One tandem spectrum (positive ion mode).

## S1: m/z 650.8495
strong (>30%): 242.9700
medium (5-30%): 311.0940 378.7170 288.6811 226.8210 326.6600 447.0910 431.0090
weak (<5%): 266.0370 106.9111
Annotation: Likely inorganic or metal-containing ion. (p = 0.65). Elutes at 346 s.

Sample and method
Species: Komagataella phaffii
Instrument: Orbitrap ID-X
Preparation in this study: Reverse phase Acquity HSS T3 column (2.1x150 mm, 1.8 um), ACN/water and IPA/ACN with ammonium formate and formic acid, 23 min gradient; Orbitrap ID-X, positive mode, MSn with ion trap MS3.
Method: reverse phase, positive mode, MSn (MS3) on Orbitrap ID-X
Material: yeast cells
Data set: Komagataella phaffii lipids RP IDX
